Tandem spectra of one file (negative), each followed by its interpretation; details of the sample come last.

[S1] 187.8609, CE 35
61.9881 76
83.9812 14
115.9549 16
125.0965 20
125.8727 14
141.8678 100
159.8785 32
Likely inorganic or metal-containing ion. RT = 13.1 min

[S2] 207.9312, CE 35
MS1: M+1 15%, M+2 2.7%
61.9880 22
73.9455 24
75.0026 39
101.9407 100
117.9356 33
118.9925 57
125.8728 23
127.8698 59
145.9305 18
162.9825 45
Likely inorganic or metal-containing ion. RT = 13.1 min

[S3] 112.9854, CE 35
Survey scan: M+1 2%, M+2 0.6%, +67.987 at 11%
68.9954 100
[M-H]- of C2HF3O2; best candidate, uncertain: Trifluoroacetic acid, O=C(O)C(F)(F)F. RT = 13.1 min.
Structure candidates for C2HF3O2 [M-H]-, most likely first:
  0.59 Trifluoroacetic acid, O=C(O)C(F)(F)F
  0.41 something else

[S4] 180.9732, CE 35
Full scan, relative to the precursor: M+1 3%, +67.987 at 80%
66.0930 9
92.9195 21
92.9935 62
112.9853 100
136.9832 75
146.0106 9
Likely Trifluoroacetic acid, O=C(O)C(F)(F)F (C2HF3O2, [M-H+HCOONa]-). Another ion of the same compound would help confirm this. RT = 13.1 min

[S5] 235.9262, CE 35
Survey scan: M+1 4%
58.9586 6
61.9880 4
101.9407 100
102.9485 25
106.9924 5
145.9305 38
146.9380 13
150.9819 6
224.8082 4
Likely inorganic or metal-containing ion. RT = 13.1 min

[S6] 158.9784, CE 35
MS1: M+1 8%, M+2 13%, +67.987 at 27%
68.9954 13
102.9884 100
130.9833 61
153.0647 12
Reads as magnesium adduct ion (MgC3H3O6-). This scan alone may not settle the call. RT = 13.2 min

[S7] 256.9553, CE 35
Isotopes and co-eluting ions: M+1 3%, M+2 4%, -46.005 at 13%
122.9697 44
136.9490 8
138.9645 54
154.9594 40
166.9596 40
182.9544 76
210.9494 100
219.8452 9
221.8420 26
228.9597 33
Likely inorganic or metal-containing ion. RT = 13.1 min

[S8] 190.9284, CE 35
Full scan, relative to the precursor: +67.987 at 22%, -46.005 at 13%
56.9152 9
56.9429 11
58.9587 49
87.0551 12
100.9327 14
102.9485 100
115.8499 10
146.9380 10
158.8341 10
Likely inorganic or metal-containing ion. RT = 13.1 min

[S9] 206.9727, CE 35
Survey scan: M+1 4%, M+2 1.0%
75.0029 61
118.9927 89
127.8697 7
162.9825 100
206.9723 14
Likely inorganic or metal-containing ion. This scan alone may not settle the call. RT = 13.1 min

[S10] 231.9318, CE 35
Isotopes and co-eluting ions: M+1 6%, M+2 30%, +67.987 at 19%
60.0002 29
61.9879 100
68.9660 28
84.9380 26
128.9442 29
Likely inorganic or metal-containing ion. This scan alone may not settle the call. RT = 13.1 min

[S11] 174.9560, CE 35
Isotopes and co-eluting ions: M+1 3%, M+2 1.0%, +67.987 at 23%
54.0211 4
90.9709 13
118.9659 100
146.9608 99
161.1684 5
Reads as calcium adduct ion (CaC3H3O6-). RT = 13.1 min

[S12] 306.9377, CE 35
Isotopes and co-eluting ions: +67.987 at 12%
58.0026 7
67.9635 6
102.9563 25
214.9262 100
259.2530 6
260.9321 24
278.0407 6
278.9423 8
Likely inorganic or metal-containing ion. RT = 13.1 min

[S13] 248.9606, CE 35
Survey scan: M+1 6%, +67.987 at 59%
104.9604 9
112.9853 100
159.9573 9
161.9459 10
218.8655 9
Likely inorganic or metal-containing ion. RT = 13.2 min

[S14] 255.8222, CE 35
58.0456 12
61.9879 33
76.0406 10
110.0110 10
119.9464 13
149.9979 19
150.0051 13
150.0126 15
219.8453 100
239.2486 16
Likely inorganic or metal-containing ion. This scan alone may not settle the call. RT = 13.1 min

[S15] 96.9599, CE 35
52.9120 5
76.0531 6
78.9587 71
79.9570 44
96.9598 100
Likely inorganic or metal-containing ion. This scan alone may not settle the call. RT = 13.1 min

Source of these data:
Sample origin: Vibrio cholerae
MS platform: Thermo Fusion Orbitrap
This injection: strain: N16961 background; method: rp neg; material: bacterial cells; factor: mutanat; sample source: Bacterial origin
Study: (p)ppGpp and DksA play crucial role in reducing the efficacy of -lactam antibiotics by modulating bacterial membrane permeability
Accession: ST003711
